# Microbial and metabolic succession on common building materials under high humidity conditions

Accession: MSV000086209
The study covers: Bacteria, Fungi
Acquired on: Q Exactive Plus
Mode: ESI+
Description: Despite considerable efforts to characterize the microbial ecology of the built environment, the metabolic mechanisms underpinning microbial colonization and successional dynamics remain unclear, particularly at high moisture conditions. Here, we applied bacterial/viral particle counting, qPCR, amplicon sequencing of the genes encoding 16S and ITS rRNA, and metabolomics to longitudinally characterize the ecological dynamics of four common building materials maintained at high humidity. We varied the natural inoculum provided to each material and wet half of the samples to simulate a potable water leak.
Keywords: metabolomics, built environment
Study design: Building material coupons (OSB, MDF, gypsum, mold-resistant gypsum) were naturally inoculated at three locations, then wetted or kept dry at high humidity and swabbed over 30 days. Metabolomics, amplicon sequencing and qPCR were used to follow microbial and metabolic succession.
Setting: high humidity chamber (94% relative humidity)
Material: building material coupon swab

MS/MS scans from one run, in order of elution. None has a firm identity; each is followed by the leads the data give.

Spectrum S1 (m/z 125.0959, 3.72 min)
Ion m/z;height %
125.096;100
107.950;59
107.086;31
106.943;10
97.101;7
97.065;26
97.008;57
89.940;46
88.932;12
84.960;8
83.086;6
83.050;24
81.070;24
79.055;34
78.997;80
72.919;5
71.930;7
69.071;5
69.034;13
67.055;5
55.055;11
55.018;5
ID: Composition C8H13O+; not identified further. This scan alone may not settle the call.

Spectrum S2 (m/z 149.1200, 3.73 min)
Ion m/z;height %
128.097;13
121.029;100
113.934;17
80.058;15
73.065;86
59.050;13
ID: Unassigned.

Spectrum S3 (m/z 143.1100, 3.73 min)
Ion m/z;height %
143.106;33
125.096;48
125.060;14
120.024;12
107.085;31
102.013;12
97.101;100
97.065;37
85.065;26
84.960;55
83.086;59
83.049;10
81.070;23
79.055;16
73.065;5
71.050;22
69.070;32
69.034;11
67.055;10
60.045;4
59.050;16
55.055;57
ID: No confident match or formula.

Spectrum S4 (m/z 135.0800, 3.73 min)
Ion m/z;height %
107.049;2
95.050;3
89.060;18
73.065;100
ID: Composition C9H11O+; not identified further.

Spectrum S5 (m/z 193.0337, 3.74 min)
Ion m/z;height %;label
174.055;6;
165.033;4;
164.984;70;
157.013;42;C6H5O5+
148.989;6;
146.974;11;
144.958;4;
140.006;3;
139.002;94;
133.065;4;
130.021;4;
129.018;100;C5H5O4+
119.049;21;
116.964;6;
113.096;4;
111.008;38;C5H3O3+
105.034;4;
101.024;6;C4H5O3+
87.044;5;C4H7O2+
83.013;4;C4H3O2+
68.997;15;C3HO2+
59.050;38;C3H7O+
ID: Likely Citric acid, O=C(O)CC(O)(CC(=O)O)C(=O)O (C6H8O7, [M+H]+). Likely class: Carboxylic acids and derivatives.
Structure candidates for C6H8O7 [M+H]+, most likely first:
  0.72 Citric acid, O=C(O)CC(O)(CC(=O)O)C(=O)O
  0.08 2-(dioxiran-3-ylmethyl)-2-hydroxybutanedioic acid, O=C(O)CC(O)(CC1OO1)C(=O)O
  0.07 2-[(3R)-3,5,5-trihydroxy-2-oxooxolan-3-yl]acetic acid, O=C(O)CC1(O)CC(O)(O)OC1=O
  0.04 2-(1-hydroperoxyethenyl)-2-hydroxybutanedioic acid, C=C(OO)C(O)(CC(=O)O)C(=O)O
  0.09 other

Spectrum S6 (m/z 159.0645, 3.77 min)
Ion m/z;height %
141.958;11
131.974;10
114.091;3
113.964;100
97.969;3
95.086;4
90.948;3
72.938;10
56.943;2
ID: Likely inorganic or metal-containing ion.

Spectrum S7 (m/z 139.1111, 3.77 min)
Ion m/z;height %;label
139.111;66;C9H15O+ (precursor)
121.101;45;C9H13+
121.064;6;
121.028;11;
116.972;5;
111.008;30;
98.985;4;
98.962;4;
97.065;29;C6H9O+
95.086;32;C7H11+
93.070;54;C7H9+
91.055;3;
84.960;26;
83.050;100;C5H7O+
81.070;23;C6H9+
79.055;24;C6H7+
69.070;36;C5H9+
69.034;11;C4H5O+
68.998;71;
67.055;4;
55.055;4;
55.019;4;
ID: C9H15O+; most likely C9H14O as [M+H]+. No structure assigned.
Structure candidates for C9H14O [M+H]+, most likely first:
  0.04 Isophorone, CC1=CC(=O)CC(C)(C)C1
  0.04 7-methylocta-1,6-dien-3-one, C=CC(=O)CCC=C(C)C
  0.03 Trans,cis-2,6-Nonadienal, CCC=CCCC=CC=O
  0.89 other

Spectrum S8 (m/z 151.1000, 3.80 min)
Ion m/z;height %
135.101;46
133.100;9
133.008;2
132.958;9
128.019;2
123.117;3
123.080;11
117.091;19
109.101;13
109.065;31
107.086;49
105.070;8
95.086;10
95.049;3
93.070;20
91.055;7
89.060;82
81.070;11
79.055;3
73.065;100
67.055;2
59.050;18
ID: By mass alone: 123.080 C8H11O+, 109.101 C8H13+, 109.065 C7H9O+, 107.086 C8H11+, 105.070 C8H9+, 95.086 C7H11+, 93.070 C7H9+, 91.055 C7H7+, 81.070 C6H9+.

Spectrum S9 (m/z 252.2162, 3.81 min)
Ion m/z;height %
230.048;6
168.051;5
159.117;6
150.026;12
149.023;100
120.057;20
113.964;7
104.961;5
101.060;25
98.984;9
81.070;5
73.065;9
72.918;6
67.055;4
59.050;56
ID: Unknown.

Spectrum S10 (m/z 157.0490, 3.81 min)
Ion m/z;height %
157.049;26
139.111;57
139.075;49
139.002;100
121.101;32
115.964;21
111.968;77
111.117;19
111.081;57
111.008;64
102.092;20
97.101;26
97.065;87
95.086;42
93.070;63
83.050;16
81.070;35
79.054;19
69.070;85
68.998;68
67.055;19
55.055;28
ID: C7H9O4+; most likely C7H8O4 as [M+H]+. No structure assigned.

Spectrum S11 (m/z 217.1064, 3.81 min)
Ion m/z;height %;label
217.106;41;C10H17O5+ (precursor)
183.101;4;
176.985;4;
173.080;66;C8H13O4+
170.914;6;
155.070;62;C8H11O3+
132.995;3;
130.979;3;
129.127;4;
129.070;4;
129.054;4;
111.117;67;C8H15+
111.044;40;C6H7O2+
101.060;7;C5H9O2+
89.060;19;C4H9O2+
83.086;4;
83.050;10;C5H7O+
73.065;4;
71.086;4;C5H11+
69.070;100;C5H9+
67.055;4;C5H7+
55.055;8;C4H7+
ID: C10H17O5+; most likely C10H16O5 as [M+H]+. No structure assigned.
Structure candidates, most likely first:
  0.30 Lactone G (AA-DEG), O=C1CCCCC(=O)OCCOCCO1 as [M+H]+
  0.10 bis(2-hydroxyethyl) hexanedioate, O=C(CCCCC(=O)OCCO)OCCO as [M+H-H2O]+
  0.03 6-[2-(2-hydroxyethoxy)ethoxy]-6-oxohexanoic acid, O=C(O)CCCCC(=O)OCCOCCO as [M+H-H2O]+
  0.57 other

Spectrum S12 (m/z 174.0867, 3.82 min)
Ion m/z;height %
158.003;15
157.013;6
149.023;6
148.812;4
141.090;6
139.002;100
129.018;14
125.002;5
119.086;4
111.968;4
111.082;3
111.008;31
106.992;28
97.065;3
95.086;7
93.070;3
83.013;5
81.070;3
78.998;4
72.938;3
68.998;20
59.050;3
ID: By mass alone: 83.013 C4H3O2+.

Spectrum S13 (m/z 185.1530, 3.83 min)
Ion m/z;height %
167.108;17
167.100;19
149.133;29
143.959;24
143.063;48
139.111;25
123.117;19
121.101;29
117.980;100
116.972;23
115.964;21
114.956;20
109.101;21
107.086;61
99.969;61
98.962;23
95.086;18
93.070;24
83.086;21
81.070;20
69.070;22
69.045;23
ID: C11H21O2+; most likely C11H20O2 as [M+H]+. No structure assigned. Some main peaks are unassigned, so the spectrum may be mixed.

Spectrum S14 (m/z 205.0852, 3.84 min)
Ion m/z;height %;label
188.071;7;
163.940;12;
150.027;3;
149.023;100;C8H5O3+
146.059;2;
141.958;3;
135.117;2;
132.958;3;
128.951;2;
123.117;2;
113.964;3;
109.101;2;
95.086;2;
93.070;2;
87.044;17;C4H7O2+
81.070;3;
57.070;8;C4H9+
ID: Tentatively Monobutyl phthalate, CCCCOC(=O)c1ccccc1C(=O)O (C12H14O4, [M+H-H2O]+).
Structure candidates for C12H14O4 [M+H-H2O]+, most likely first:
  0.64 Monobutyl phthalate, CCCCOC(=O)c1ccccc1C(=O)O
  0.36 other

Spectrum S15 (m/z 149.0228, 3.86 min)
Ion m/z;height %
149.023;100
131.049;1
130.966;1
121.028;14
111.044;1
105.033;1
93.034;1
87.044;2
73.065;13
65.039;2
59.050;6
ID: Composition C8H5O3+; not identified further. Possibly formed in the source.

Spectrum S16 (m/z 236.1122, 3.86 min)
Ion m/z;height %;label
217.989;6;
208.034;7;
207.222;7;
207.031;12;
179.107;6;
177.164;7;
159.065;100;C7H11O4+
150.984;9;
148.810;7;
116.964;8;
113.964;22;
101.060;13;C5H9O2+
99.045;8;C5H7O2+
97.896;6;
95.086;9;C7H11+
93.128;5;
89.060;9;C4H9O2+
81.070;9;C6H9+
59.050;6;C3H7O+
57.071;7;C4H9+
57.034;9;C3H5O+
ID: Tentatively triacetin, CC(=O)OCC(COC(C)=O)OC(C)=O (C9H14O6, [M+NH4]+).
Structure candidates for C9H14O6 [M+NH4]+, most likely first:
  0.56 triacetin, CC(=O)OCC(COC(C)=O)OC(C)=O
  0.08 1,1-diacetyloxypropan-2-yl acetate, CC(=O)OC(C)C(OC(C)=O)OC(C)=O
  0.36 other

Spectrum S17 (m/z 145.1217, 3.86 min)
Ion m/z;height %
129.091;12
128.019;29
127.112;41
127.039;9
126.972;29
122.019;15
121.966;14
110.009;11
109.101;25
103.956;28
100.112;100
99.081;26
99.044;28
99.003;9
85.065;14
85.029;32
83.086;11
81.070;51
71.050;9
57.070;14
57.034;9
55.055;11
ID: C8H17O2+; most likely C8H16O2 as [M+H]+. No structure assigned. Some main peaks are unassigned, so the spectrum may be mixed.

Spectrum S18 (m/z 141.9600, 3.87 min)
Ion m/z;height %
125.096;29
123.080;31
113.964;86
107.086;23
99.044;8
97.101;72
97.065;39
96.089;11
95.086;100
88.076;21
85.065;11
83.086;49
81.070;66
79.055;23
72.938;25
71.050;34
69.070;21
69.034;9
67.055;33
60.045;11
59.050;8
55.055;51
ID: Unknown.

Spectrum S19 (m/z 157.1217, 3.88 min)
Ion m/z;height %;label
157.122;18;C9H17O2+ (precursor)
139.111;48;C9H15O+
139.075;49;
139.002;100;
121.101;37;C9H13+
111.968;98;
111.117;16;C8H15+
111.081;53;C7H11O+
111.008;58;
106.992;18;
102.091;23;
97.102;25;C7H13+
97.065;63;C6H9O+
95.086;34;C7H11+
93.070;66;C7H9+
83.049;16;C5H7O+
81.070;37;C6H9+
79.055;18;C6H7+
69.070;88;C5H9+
68.998;63;
67.055;15;C5H7+
55.055;23;C4H7+
ID: C9H17O2+; most likely C9H16O2 as [M+H]+. No structure assigned.
Structure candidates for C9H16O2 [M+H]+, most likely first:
  0.11 Delta-nonalactone, CCCCC1CCCC(=O)O1
  0.07 Hept-trans-2-en-1-yl acetate, CCCCC=CCOC(C)=O
  0.07 Allyl hexanoate, C=CCOC(=O)CCCCC
  0.04 hex-2-en-1-yl propanoate, CCCC=CCOC(=O)CC
  0.71 other

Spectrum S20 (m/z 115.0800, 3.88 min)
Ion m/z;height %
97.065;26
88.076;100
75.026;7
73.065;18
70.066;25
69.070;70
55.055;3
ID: Not annotated.

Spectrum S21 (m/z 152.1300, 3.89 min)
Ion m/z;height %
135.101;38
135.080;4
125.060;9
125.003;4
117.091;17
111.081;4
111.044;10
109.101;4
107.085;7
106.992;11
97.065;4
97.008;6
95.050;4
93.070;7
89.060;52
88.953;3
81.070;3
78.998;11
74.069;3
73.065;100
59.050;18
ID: By mass alone: 107.085 C8H11+, 93.070 C7H9+.

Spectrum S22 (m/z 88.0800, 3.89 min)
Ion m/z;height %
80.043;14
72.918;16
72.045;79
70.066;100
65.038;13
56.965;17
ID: Unassigned.
